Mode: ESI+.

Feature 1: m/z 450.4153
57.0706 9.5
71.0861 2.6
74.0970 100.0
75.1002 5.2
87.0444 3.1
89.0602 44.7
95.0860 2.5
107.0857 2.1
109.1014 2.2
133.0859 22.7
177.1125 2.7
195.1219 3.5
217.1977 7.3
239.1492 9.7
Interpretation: Tentative composition C25H56NO5+. Eluted at 629 s.
Peak assignments: m/z 57.0706 C4H9+

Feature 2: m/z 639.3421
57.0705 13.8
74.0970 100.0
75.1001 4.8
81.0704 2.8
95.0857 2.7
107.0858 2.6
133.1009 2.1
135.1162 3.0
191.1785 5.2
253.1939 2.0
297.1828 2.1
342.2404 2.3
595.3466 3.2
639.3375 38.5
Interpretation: Ranked ion formulas (unconfirmed): C39H47N2O6+ (score 0.22, explains 59%). By mass alone: 74.0970 C4H12N+. Eluted at 629 s.

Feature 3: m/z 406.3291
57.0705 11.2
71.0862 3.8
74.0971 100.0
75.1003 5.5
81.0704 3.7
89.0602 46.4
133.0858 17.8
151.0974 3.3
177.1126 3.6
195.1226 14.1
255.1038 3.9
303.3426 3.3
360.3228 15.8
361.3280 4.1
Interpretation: Tentative composition C23H45NNaO3+. Eluted at 629 s.
Peak assignments: m/z 74.0971 C4H12N+; m/z 57.0705 C4H9+

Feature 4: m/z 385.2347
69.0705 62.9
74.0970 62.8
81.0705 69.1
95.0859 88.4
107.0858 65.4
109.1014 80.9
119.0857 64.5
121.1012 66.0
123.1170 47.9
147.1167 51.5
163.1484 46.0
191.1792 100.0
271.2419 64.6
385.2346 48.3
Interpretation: Tentative composition C22H34NaO4+. This scan alone may not settle the call. Eluted at 631 s.
Peak assignments: m/z 385.2346 precursor; m/z 271.2419 C20H31+; m/z 191.1792 C14H23+; m/z 163.1484 C12H19+; m/z 147.1167 C11H15+; m/z 123.1170 C9H15+; m/z 119.0857 C9H11+; m/z 109.1014 C8H13+; m/z 107.0858 C8H11+; m/z 95.0859 C7H11+; m/z 81.0705 C6H9+; m/z 69.0705 C5H9+

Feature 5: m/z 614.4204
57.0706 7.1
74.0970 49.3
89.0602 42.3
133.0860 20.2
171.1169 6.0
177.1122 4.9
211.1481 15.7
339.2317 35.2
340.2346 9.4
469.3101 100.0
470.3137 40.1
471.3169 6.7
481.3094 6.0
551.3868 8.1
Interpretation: By mass alone: 171.1169 C13H15+, 89.0602 C4H9O2+, 74.0970 C4H12N+. Eluted at 632 s.

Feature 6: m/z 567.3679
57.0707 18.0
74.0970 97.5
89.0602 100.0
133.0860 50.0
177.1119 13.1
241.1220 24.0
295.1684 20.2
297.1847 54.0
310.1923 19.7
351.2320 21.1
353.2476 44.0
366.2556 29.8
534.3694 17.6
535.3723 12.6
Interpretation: By mass alone: 89.0602 C4H9O2+. Eluted at 633 s.

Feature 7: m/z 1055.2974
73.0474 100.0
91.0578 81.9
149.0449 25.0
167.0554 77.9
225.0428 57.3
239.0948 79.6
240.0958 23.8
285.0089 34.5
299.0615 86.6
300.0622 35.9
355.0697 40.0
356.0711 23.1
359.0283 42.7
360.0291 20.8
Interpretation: Likely siloxane background ion. Eluted at 634 s.

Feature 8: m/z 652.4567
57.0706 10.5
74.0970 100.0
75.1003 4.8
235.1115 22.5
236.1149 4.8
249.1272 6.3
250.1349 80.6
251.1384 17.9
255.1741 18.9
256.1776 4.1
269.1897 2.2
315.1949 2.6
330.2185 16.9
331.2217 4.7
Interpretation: The ion is C40H62NO6+. This scan alone may not settle the call. Eluted at 636 s.
Peak assignments: m/z 330.2185 C21H30O3+•; m/z 255.1741 C18H23O+; m/z 250.1349 C18H18O+•; m/z 249.1272 C18H17O+; m/z 235.1115 C17H15O+; m/z 57.0706 C4H9+

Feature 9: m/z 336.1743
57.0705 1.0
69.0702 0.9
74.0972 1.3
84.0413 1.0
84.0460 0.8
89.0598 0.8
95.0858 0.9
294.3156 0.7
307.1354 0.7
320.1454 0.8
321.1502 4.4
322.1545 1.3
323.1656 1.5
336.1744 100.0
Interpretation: By mass alone: 95.0858 C7H11+, 89.0598 C4H9O2+, 69.0702 C5H9+. Eluted at 636 s.

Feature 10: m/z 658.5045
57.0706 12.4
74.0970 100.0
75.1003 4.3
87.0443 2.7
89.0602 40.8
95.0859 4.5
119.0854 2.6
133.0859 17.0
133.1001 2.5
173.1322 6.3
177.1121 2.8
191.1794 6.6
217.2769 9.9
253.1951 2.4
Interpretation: Tentative composition C40H68NO6+. Another ion of the same compound would help confirm this. Eluted at 636 s.
Peak assignments: m/z 191.1794 C14H23+; m/z 173.1322 C13H17+; m/z 95.0859 C7H11+; m/z 74.0970 C4H12N+; m/z 57.0706 C4H9+

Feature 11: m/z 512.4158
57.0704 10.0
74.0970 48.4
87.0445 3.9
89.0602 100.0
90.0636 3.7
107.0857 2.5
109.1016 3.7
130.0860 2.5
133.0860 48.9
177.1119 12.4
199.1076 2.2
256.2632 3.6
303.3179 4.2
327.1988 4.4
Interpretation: Tentative composition C26H58NO8+. Class: Organooxygen compounds. Eluted at 637 s.
Peak assignments: m/z 177.1119 C8H17O4+; m/z 89.0602 C4H9O2+; m/z 57.0704 C4H9+

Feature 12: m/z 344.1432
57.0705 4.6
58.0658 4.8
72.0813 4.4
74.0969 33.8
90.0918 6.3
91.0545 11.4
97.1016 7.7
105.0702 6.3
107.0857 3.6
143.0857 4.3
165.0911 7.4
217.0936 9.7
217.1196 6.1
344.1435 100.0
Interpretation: By mass alone: 143.0857 C11H11+, 107.0857 C8H11+, 105.0702 C8H9+, 97.1016 C7H13+, 91.0545 C7H7+, 90.0918 C4H12NO+, 74.0969 C4H12N+, 72.0813 C4H10N+. Eluted at 638 s.

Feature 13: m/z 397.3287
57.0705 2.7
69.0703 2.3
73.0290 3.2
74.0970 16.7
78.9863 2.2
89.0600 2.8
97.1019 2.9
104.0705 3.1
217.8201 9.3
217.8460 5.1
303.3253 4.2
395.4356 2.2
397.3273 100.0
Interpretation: Tentative composition C22H46NaO4+. Another ion of the same compound would help confirm this. Eluted at 639 s.

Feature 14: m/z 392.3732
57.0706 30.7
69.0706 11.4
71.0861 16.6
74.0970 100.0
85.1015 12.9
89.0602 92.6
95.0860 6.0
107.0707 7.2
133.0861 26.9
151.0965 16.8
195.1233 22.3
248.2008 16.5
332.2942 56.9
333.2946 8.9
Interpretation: Tentative composition C22H50NO4+. Class: Organooxygen compounds. Eluted at 640 s.
Peak assignments: m/z 151.0965 C6H15O4+; m/z 107.0707 C4H11O3+; m/z 95.0860 C7H11+; m/z 85.1015 C6H13+; m/z 71.0861 C5H11+; m/z 69.0706 C5H9+; m/z 57.0706 C4H9+

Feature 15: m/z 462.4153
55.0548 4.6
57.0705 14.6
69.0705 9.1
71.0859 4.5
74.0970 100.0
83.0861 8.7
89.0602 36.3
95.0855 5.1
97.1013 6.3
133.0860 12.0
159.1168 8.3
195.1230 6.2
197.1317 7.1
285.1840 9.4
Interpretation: Tentative composition C26H56NO5+. Eluted at 640 s.
Peak assignments: m/z 195.1230 C8H19O5+; m/z 159.1168 C12H15+; m/z 97.1013 C7H13+; m/z 95.0855 C7H11+; m/z 83.0861 C6H11+; m/z 71.0859 C5H11+; m/z 69.0705 C5H9+; m/z 57.0705 C4H9+; m/z 55.0548 C4H7+

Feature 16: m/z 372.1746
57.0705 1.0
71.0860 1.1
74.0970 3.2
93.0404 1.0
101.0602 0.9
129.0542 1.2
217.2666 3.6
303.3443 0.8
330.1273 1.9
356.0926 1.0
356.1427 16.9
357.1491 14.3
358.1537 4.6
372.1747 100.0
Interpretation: Tentative composition C28H22N+. Eluted at 642 s.

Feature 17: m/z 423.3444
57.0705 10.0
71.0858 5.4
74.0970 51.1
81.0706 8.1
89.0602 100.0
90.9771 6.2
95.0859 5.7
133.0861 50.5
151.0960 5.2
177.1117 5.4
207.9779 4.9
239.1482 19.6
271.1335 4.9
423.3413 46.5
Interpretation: Likely formula C24H48O4 ([M+Na]+, ion C24H48NaO4+). Eluted at 642 s.
Peak assignments: m/z 423.3413 precursor; m/z 151.0960 C6H15O4+; m/z 95.0859 C7H11+; m/z 81.0706 C6H9+; m/z 71.0858 C5H11+; m/z 57.0705 C4H9+
Chance of each structure for C24H48O4 [M+Na]+: 2-[2-[2-[(Z)-octadec-9-enoxy]ethoxy]ethoxy]ethanol, CCCCCCCCC=CCCCCCCCCOCCOCCOCCO: 0.19; 1-O-(2R-methoxy-4Z-eicosenyl)-glycerol, CCCCCCCCCCCCCCCC=CCC(COCC(O)CO)OC: 0.03; not listed: 0.78

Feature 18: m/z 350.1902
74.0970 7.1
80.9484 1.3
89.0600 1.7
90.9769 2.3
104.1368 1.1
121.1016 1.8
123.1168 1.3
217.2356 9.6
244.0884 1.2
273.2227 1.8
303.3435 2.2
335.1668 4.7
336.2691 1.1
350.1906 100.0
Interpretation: By mass alone: 123.1168 C9H15+, 89.0600 C4H9O2+. Eluted at 644 s.

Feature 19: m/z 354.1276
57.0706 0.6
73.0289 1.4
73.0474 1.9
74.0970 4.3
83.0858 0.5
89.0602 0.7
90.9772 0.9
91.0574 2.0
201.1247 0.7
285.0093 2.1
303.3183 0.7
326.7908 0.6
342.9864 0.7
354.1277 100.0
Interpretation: By mass alone: 89.0602 C4H9O2+, 83.0858 C6H11+, 74.0970 C4H12N+, 73.0289 C3H5O2+. Eluted at 644 s.

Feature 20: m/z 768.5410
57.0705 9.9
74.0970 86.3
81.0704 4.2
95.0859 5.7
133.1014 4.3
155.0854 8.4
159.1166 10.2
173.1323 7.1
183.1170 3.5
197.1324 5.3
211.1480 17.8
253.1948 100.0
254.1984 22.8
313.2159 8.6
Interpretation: By mass alone: 173.1323 C13H17+, 159.1166 C12H15+, 155.0854 C12H11+, 95.0859 C7H11+, 74.0970 C4H12N+. Eluted at 644 s.

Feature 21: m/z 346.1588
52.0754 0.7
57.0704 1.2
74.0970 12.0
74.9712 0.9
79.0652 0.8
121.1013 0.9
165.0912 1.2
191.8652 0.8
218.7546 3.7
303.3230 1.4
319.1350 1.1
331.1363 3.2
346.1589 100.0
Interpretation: By mass alone: 165.0912 C10H13O2+, 57.0704 C4H9+. Eluted at 645 s.

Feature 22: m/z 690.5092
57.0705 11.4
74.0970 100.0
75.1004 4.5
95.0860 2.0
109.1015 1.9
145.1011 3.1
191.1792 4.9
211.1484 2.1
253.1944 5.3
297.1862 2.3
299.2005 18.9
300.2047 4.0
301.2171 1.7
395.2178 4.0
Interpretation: Tentative composition C44H68NO5+. Eluted at 646 s.
Peak assignments: m/z 299.2005 C20H27O2+; m/z 253.1944 C19H25+; m/z 191.1792 C14H23+; m/z 57.0705 C4H9+

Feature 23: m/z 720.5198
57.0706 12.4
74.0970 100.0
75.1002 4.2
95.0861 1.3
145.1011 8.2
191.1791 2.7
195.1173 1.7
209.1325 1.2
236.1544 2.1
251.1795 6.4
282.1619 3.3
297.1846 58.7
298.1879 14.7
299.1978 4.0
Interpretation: By mass alone: 145.1011 C11H13+, 74.0970 C4H12N+. Eluted at 646 s.

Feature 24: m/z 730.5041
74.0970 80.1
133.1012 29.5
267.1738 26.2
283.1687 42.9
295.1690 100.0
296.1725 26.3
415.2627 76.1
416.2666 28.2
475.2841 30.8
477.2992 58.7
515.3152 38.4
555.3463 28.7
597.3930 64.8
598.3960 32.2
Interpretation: By mass alone: 74.0970 C4H12N+. Eluted at 646 s.

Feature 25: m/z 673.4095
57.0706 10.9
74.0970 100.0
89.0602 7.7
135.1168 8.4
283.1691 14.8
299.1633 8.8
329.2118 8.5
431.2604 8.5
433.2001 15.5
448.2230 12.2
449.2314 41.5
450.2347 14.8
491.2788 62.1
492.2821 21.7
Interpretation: By mass alone: 135.1168 C10H15+, 89.0602 C4H9O2+, 74.0970 C4H12N+. Eluted at 647 s.

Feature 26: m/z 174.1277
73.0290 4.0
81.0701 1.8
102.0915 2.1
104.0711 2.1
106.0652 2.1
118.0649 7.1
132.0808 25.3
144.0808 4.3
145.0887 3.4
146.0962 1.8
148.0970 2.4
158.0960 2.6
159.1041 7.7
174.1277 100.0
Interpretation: Likely 2,2,4-Trimethyl-1,2-dihydroquinoline, CC1=CC(C)(C)Nc2ccccc21 (C12H15N, [M+H]+). Class: Quinolines and derivatives. Eluted at 649 s.
Peak assignments: m/z 174.1277 precursor; m/z 159.1041 C11H13N+•; m/z 158.0960 C11H12N+; m/z 146.0962 C10H12N+; m/z 145.0887 C10H11N+•; m/z 144.0808 C10H10N+; m/z 132.0808 C9H10N+; m/z 118.0649 C8H8N+; m/z 106.0652 C7H8N+; m/z 81.0701 C6H9+
Chance of each structure for C12H15N [M+H]+: 2,2,4-Trimethyl-1,2-dihydroquinoline, CC1=CC(C)(C)Nc2ccccc21: 0.84; not listed: 0.16

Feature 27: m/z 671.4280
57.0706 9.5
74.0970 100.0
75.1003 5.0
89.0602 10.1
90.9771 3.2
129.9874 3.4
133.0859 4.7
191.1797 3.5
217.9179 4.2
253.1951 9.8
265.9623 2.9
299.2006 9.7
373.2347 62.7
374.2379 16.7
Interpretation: By mass alone: 89.0602 C4H9O2+, 74.0970 C4H12N+. Eluted at 649 s.

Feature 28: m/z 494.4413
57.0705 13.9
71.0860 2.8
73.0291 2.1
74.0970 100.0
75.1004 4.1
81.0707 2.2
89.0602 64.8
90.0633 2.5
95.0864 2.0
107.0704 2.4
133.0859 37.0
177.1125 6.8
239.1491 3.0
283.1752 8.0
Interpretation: Tentative composition C27H60NO6+. Eluted at 650 s.
Peak assignments: m/z 57.0705 C4H9+

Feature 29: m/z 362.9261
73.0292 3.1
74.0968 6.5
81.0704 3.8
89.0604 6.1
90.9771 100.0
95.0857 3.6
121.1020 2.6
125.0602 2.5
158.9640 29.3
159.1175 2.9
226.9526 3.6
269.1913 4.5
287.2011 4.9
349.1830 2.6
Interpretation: Reads as salt cluster ion (C5H5O10Na6+). This scan alone may not settle the call. Eluted at 652 s.

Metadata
Source given for the study: environmental samples
Instrument: Q Exactive HF
Preparation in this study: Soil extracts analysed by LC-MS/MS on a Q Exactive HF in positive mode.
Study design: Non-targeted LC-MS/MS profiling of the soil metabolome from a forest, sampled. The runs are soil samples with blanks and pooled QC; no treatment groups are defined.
Run details: setting: forest; material: forest soil; method: positive mode LC-MS/MS, Q Exactive HF
Title: Tuebingen Forest Soil Meta-Metabolome
